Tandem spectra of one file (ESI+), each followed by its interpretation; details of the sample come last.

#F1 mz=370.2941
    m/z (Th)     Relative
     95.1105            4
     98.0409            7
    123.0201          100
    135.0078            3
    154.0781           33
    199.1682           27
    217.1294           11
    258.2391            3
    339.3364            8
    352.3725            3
Tentative composition C21H40NO4+. This scan alone may not settle the call. It comes off at 10.5 min.

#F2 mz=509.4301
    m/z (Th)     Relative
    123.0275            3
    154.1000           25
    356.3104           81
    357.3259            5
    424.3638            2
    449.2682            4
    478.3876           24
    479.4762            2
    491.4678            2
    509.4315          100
Tentative composition C30H57N2O4+. This scan alone may not settle the call. It comes off at 11.0 min.

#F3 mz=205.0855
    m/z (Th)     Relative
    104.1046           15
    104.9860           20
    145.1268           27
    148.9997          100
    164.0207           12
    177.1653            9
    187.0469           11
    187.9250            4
Composition C12H13O3+; not identified further. This scan alone may not settle the call. Much of the strong signal is not assigned to this ion. It comes off at 12.3 min.

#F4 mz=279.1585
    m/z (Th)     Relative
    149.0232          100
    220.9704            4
Ion C16H23O4+, likely [M+H]+ of C16H22O4; structure open. Likely class: Benzene and substituted derivatives. Confidence 0.78. It comes off at 10.9 min.
Peaks: 149.0232 = C8H5O3+
Structure candidates for C16H22O4 [M+H]+, most likely first: Diisobutyl phthalate, CC(C)COC(=O)c1ccccc1C(=O)OCC(C)C (26%); Octyl hydrogen phthalate, CCCCCCCCOC(=O)c1ccccc1C(=O)O (7%); Dibutyl phthalate, CCCCOC(=O)c1ccccc1C(=O)OCCCC (7%); none of these (60%)

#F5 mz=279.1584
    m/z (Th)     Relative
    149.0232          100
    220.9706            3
Ion C16H23O4+, likely [M+H]+ of C16H22O4; structure open. Likely class: Benzene and substituted derivatives. Confidence 0.84. It comes off at 12.2 min.
Peaks: 149.0232 = C8H5O3+
Structure candidates for C16H22O4 [M+H]+, most likely first: Dibutyl phthalate, CCCCOC(=O)c1ccccc1C(=O)OCCCC (26%); Diisobutyl phthalate, CC(C)COC(=O)c1ccccc1C(=O)OCC(C)C (7%); Octyl hydrogen phthalate, CCCCCCCCOC(=O)c1ccccc1C(=O)O (6%); none of these (61%)

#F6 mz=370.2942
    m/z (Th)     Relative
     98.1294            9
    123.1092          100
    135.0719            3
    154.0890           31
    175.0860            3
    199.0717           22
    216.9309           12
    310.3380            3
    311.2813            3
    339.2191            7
Tentative composition C21H40NO4+. This scan alone may not settle the call. Much of the strong signal is not assigned to this ion. It comes off at 12.3 min.

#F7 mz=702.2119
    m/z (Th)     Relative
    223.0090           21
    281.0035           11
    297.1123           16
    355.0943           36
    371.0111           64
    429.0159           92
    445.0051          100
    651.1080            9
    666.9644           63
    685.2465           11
Likely siloxane background ion. This scan alone may not settle the call. Confidence 0.93. It comes off at 11.7 min.

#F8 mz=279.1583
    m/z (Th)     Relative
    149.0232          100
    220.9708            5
Ion C16H23O4+, likely [M+H]+ of C16H22O4; structure open. Likely class: Benzene and substituted derivatives. Confidence 0.79. It comes off at 10.7 min.
Peaks: 149.0232 = C8H5O3+
Structure candidates for C16H22O4 [M+H]+, most likely first: Dibutyl phthalate, CCCCOC(=O)c1ccccc1C(=O)OCCCC (26%); Diisobutyl phthalate, CC(C)COC(=O)c1ccccc1C(=O)OCC(C)C (6%); Octyl hydrogen phthalate, CCCCCCCCOC(=O)c1ccccc1C(=O)O (6%); none of these (62%)

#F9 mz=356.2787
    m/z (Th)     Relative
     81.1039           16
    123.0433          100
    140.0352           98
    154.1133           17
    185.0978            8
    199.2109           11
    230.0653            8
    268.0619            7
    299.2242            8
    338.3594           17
Tentative composition C20H38NO4+. Confidence 0.81. It comes off at 10.7 min.
Peaks: 140.0352 = C6H6NO3+; 123.0433 = C7H7O2+

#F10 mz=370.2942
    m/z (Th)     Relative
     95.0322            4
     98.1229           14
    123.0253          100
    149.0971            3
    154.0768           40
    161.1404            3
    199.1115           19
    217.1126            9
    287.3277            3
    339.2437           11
Tentative composition C21H40NO4+. This scan alone may not settle the call. It comes off at 12.7 min.

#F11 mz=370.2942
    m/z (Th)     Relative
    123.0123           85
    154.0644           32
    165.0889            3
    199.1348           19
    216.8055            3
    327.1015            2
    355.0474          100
Tentative composition C21H40NO4+. This scan alone may not settle the call. Much of the strong signal is not assigned to this ion. It comes off at 11.8 min.

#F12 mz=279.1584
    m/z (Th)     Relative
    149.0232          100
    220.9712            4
Ion C16H23O4+, likely [M+H]+ of C16H22O4; structure open. Confidence 0.78. It comes off at 11.5 min.
Peaks: 149.0232 = C8H5O3+
Structure candidates for C16H22O4 [M+H]+, most likely first: Dibutyl phthalate, CCCCOC(=O)c1ccccc1C(=O)OCCCC (26%); Diisobutyl phthalate, CC(C)COC(=O)c1ccccc1C(=O)OCC(C)C (7%); Octyl hydrogen phthalate, CCCCCCCCOC(=O)c1ccccc1C(=O)O (7%); none of these (60%)

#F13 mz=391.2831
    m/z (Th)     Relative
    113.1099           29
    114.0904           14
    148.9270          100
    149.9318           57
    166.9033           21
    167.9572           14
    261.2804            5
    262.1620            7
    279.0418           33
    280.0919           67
Tentative composition C24H39O4+. This scan alone may not settle the call. Much of the strong signal is not assigned to this ion. It comes off at 11.2 min.

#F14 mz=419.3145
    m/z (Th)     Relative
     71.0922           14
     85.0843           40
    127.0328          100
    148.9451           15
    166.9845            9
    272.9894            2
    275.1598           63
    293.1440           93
Composition C26H43O4+; not identified further. This scan alone may not settle the call. Much of the strong signal is not assigned to this ion. It comes off at 12.6 min.

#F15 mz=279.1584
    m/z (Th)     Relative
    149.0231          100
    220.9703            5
Ion C16H23O4+, likely [M+H]+ of C16H22O4; structure open. Likely class: Benzene and substituted derivatives. Confidence 0.96. It comes off at 10.4 min.
Peaks: 149.0231 = C8H5O3+
Structure candidates for C16H22O4 [M+H]+, most likely first: Dibutyl phthalate, CCCCOC(=O)c1ccccc1C(=O)OCCCC (30%); Diisobutyl phthalate, CC(C)COC(=O)c1ccccc1C(=O)OCC(C)C (11%); MEHP, CCCCC(CC)COC(=O)c1ccccc1C(=O)O (8%); Octyl hydrogen phthalate, CCCCCCCCOC(=O)c1ccccc1C(=O)O (5%); none of these (46%)

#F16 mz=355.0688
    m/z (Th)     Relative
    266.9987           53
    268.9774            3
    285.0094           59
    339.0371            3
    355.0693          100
Likely siloxane background ion. Confidence 0.95. It comes off at 11.8 min.

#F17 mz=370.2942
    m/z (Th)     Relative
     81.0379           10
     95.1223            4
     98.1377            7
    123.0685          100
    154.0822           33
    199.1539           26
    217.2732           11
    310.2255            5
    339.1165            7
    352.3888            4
Tentative composition C21H40NO4+. This scan alone may not settle the call. Confidence 0.73. It comes off at 11.2 min.
Peaks: 123.0685 = C7H9NO+•

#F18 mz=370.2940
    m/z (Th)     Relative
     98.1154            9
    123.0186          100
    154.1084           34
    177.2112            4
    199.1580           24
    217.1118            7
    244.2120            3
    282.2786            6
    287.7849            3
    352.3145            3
Tentative composition C21H40NO4+. This scan alone may not settle the call. Much of the strong signal is not assigned to this ion. It comes off at 11.6 min.

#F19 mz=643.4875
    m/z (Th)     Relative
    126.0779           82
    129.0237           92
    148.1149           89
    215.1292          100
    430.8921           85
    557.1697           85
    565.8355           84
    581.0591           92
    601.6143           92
Composition C35H67N2O8+; not identified further. This ion alone may not settle the call. It comes off at 11.6 min.

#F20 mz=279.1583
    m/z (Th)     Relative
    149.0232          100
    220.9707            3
Ion C16H23O4+, likely [M+H]+ of C16H22O4; structure open. Confidence 0.82. It comes off at 12.7 min.
Peaks: 149.0232 = C8H5O3+
Structure candidates for C16H22O4 [M+H]+, most likely first: Octyl hydrogen phthalate, CCCCCCCCOC(=O)c1ccccc1C(=O)O (25%); Diisobutyl phthalate, CC(C)COC(=O)c1ccccc1C(=O)OCC(C)C (6%); Dibutyl phthalate, CCCCOC(=O)c1ccccc1C(=O)OCCCC (6%); none of these (63%)

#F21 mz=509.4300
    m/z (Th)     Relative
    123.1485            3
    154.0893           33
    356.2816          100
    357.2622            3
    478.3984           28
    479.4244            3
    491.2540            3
Tentative composition C30H57N2O4+. This scan alone may not settle the call. Confidence 0.64. It comes off at 11.1 min.
Peaks: 356.2816 = C20H38NO4+
Structure candidates for C30H56N2O4 [M+H]+, most likely first: Bis(1,2,2,6,6-pentamethyl-4-piperidyl) sebacate, CN1C(C)(C)CC(OC(=O)CCCCCCCCC(=O)OC2CC(C)(C)N(C)C(C)(C)C2)CC1(C)C (24%); CN1CCC(OC(=O)C(CCCCCCCC(=O)O)C2CCN(C)C(C)(C)C2(C)C)C(C)(C)C1(C)C (3%); bis(1,2,2,5,5-pentamethylpiperidin-4-yl) decanedioate, CN1CC(C)(C)C(OC(=O)CCCCCCCCC(=O)OC2CC(C)(C)N(C)CC2(C)C)CC1(C)C (3%); none of these (70%)

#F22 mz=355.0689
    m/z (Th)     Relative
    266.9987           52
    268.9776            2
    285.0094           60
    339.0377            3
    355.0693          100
Likely siloxane background ion. Confidence 0.95. It comes off at 11.6 min.

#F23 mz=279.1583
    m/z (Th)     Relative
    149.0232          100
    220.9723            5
Ion C16H23O4+, likely [M+H]+ of C16H22O4; structure open. Likely class: Benzene and substituted derivatives. Confidence 0.77. It comes off at 11.7 min.
Peaks: 149.0232 = C8H5O3+
Structure candidates for C16H22O4 [M+H]+, most likely first: Diisobutyl phthalate, CC(C)COC(=O)c1ccccc1C(=O)OCC(C)C (26%); Octyl hydrogen phthalate, CCCCCCCCOC(=O)c1ccccc1C(=O)O (7%); Dibutyl phthalate, CCCCOC(=O)c1ccccc1C(=O)OCCCC (6%); none of these (61%)

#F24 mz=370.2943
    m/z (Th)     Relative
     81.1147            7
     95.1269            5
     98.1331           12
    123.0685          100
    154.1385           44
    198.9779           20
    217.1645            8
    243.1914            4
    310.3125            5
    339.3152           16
Tentative composition C21H40NO4+. This scan alone may not settle the call. Confidence 0.69. It comes off at 12.1 min.
Peaks: 123.0685 = C7H9NO+•

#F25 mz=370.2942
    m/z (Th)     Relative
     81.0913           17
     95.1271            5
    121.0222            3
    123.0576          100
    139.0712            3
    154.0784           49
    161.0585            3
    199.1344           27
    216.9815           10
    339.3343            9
Tentative composition C21H40NO4+. It comes off at 10.7 min.

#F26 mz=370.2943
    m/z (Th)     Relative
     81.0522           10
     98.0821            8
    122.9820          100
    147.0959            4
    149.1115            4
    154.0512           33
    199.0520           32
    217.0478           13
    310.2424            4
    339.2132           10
Tentative composition C21H40NO4+. This scan alone may not settle the call. Much of the strong signal is not assigned to this ion. It comes off at 10.8 min.

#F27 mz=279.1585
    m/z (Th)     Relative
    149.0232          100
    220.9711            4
Ion C16H23O4+, likely [M+H]+ of C16H22O4; structure open. Likely class: Benzene and substituted derivatives. Confidence 0.79. It comes off at 10.5 min.
Peaks: 149.0232 = C8H5O3+
Structure candidates for C16H22O4 [M+H]+, most likely first: Dibutyl phthalate, CCCCOC(=O)c1ccccc1C(=O)OCCCC (26%); Diisobutyl phthalate, CC(C)COC(=O)c1ccccc1C(=O)OCC(C)C (7%); Octyl hydrogen phthalate, CCCCCCCCOC(=O)c1ccccc1C(=O)O (7%); none of these (60%)

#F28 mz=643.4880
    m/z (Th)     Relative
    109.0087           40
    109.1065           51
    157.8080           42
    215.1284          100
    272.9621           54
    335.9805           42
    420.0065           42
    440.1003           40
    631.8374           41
Tentative composition C35H67N2O8+. This ion alone may not settle the call. It comes off at 11.9 min.

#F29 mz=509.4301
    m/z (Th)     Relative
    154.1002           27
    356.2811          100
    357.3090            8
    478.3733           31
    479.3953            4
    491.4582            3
Tentative formulas, best first: C30H57N2O4+ 0.41. It comes off at 12.2 min.

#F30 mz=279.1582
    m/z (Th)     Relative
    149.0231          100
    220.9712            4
Ion C16H23O4+, likely [M+H]+ of C16H22O4; structure open. Likely class: Benzene and substituted derivatives. Confidence 0.80. It comes off at 11.8 min.
Peaks: 149.0231 = C8H5O3+
Structure candidates for C16H22O4 [M+H]+, most likely first: Dibutyl phthalate, CCCCOC(=O)c1ccccc1C(=O)OCCCC (26%); Octyl hydrogen phthalate, CCCCCCCCOC(=O)c1ccccc1C(=O)O (7%); Diisobutyl phthalate, CC(C)COC(=O)c1ccccc1C(=O)OCC(C)C (6%); none of these (61%)

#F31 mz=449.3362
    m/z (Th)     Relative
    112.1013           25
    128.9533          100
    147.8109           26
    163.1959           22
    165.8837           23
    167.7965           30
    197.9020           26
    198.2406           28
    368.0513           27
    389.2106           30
Tentative composition C26H45N2O4+. This scan alone may not settle the call. Much of the strong signal is not assigned to this ion. It comes off at 11.1 min.

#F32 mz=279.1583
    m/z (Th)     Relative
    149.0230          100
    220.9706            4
Ion C16H23O4+, likely [M+H]+ of C16H22O4; structure open. Likely class: Benzene and substituted derivatives. Confidence 0.86. It comes off at 12.5 min.
Peaks: 149.0230 = C8H5O3+
Structure candidates for C16H22O4 [M+H]+, most likely first: Diisobutyl phthalate, CC(C)COC(=O)c1ccccc1C(=O)OCC(C)C (18%); Dibutyl phthalate, CCCCOC(=O)c1ccccc1C(=O)OCCCC (7%); Octyl hydrogen phthalate, CCCCCCCCOC(=O)c1ccccc1C(=O)O (6%); none of these (69%)

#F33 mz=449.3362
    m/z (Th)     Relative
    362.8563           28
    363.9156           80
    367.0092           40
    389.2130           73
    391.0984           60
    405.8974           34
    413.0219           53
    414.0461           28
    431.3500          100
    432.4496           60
Tentative composition C26H45N2O4+. This scan alone may not settle the call. Much of the strong signal is not assigned to this ion. It comes off at 11.3 min.

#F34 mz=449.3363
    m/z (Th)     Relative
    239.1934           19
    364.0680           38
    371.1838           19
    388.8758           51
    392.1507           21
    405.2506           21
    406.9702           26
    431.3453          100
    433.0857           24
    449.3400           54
Tentative composition C26H45N2O4+. This scan alone may not settle the call. Much of the strong signal is not assigned to this ion. It comes off at 10.9 min.

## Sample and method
Instrument: LTQ Velos ETD
Method: LC-MS/MS lipidomics positive mode
Run type: blank
Project: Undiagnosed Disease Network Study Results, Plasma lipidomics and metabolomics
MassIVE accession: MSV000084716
